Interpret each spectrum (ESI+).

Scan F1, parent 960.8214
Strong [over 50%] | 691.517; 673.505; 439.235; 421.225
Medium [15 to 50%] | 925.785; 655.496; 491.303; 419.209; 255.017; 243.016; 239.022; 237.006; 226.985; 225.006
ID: Mass differences fit H2O + NH3 to 925.785. tR 28.8 min.

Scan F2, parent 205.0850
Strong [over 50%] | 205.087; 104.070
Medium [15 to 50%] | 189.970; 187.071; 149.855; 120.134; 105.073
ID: Ion formula probably C12H13O3+. A better scan would help confirm this. tR 28.9 min.

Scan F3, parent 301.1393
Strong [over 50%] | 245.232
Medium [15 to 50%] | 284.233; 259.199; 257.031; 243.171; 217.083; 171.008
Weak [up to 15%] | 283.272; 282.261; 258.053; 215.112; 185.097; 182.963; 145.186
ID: Ion formula probably C16H22NaO4+. A better scan would help confirm this. tR 29.0 min.

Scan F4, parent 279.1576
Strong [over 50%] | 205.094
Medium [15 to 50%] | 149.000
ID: Ion formula C16H23O4+; adduct and structure open. A better scan would help confirm this. Some main peaks are unassigned, so the spectrum may be mixed. tR 29.1 min.

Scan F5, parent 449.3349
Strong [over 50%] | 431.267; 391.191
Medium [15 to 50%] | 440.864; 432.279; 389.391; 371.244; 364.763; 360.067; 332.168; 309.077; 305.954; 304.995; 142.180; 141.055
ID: Ion formula probably C26H45N2O4+. A better scan would help confirm this. Some main peaks are unassigned, so the spectrum may be mixed. tR 29.4 min.

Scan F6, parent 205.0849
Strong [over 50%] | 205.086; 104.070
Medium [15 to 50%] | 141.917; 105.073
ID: Ion formula probably C12H13O3+. A better scan would help confirm this. tR 29.4 min.

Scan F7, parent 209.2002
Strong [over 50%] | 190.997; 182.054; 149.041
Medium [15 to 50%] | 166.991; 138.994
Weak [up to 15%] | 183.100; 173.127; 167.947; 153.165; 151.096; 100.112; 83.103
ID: Ion formula probably C13H25N2+. A better scan would help confirm this. Some main peaks are unassigned, so the spectrum may be mixed. tR 29.4 min.

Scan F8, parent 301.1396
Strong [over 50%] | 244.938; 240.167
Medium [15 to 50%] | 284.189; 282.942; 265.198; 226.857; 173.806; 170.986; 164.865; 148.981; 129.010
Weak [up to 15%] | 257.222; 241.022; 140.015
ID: Ion formula probably C16H22NaO4+. A better scan would help confirm this. tR 29.5 min.

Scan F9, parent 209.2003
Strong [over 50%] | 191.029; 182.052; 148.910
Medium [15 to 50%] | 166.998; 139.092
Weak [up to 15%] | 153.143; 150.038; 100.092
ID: Ion formula probably C13H25N2+. A better scan would help confirm this. Some main peaks are unassigned, so the spectrum may be mixed. tR 30.0 min.

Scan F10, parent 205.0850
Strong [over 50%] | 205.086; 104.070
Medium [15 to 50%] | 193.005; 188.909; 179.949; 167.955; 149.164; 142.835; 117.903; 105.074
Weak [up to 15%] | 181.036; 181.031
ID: Ion formula probably C12H13O3+. A better scan would help confirm this. tR 30.4 min.

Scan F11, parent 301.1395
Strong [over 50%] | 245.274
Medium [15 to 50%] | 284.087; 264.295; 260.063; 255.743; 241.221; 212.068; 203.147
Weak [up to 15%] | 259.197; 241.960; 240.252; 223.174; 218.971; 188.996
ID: Ion formula probably C16H22NaO4+. A better scan would help confirm this. tR 30.6 min.

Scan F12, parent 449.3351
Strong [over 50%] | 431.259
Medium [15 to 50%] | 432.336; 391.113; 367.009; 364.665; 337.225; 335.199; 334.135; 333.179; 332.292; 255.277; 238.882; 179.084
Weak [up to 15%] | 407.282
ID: Ion formula probably C26H45N2O4+. A better scan would help confirm this. tR 30.7 min.

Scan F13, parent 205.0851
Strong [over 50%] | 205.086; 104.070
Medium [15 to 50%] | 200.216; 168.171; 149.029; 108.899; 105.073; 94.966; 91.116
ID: Ion formula probably C12H13O3+. A better scan would help confirm this. tR 30.9 min.

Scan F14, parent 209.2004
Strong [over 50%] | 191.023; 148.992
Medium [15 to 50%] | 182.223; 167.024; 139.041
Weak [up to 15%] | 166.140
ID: Reads as siloxane background ion. A better scan would help confirm this. tR 30.9 min.

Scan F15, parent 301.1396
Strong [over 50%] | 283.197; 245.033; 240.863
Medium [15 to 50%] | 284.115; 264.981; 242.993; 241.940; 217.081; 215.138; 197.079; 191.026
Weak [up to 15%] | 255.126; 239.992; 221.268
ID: Ion formula probably C16H22NaO4+. A better scan would help confirm this. tR 31.3 min.

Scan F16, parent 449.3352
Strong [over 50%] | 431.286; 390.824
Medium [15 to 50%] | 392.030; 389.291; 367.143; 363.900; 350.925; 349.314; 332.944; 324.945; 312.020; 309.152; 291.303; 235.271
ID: Ion formula probably C26H45N2O4+. A better scan would help confirm this. Some main peaks are unassigned, so the spectrum may be mixed. tR 31.7 min.

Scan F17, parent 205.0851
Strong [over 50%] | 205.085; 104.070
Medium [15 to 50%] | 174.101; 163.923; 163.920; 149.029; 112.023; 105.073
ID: Ion formula C12H13O3+; adduct and structure open. A better scan would help confirm this. tR 32.0 min.

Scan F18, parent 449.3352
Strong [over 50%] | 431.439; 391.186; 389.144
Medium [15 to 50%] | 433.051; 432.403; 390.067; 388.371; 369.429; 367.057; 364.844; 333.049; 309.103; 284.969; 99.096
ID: Ion formula probably C26H45N2O4+. A better scan would help confirm this. Some main peaks are unassigned, so the spectrum may be mixed. tR 32.8 min.

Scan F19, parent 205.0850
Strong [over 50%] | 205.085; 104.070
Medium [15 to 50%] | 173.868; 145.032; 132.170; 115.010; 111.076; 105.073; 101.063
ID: Ion formula probably C12H13O3+. A better scan would help confirm this. tR 33.3 min.

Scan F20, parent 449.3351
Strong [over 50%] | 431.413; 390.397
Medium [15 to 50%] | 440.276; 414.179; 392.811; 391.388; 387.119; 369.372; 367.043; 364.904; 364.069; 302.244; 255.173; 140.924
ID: Ion formula probably C26H45N2O4+. A better scan would help confirm this. Some main peaks are unassigned, so the spectrum may be mixed. tR 33.5 min.

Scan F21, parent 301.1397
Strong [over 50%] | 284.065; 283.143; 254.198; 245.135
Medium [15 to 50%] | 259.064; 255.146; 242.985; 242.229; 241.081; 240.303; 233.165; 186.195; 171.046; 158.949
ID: Ion formula probably C16H22NaO4+. A better scan would help confirm this. tR 33.8 min.

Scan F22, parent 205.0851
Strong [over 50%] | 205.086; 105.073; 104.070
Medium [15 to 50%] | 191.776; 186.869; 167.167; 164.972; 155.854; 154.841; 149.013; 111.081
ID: Ion formula probably C12H13O3+. A better scan would help confirm this. tR 34.0 min.

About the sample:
Acquired on: LTQ Velos ETD
Study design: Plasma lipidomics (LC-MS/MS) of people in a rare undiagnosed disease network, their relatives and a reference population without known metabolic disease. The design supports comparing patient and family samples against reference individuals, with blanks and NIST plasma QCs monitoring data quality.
Run type: blank
Method: LC-MS/MS lipidomics positive mode
Dataset: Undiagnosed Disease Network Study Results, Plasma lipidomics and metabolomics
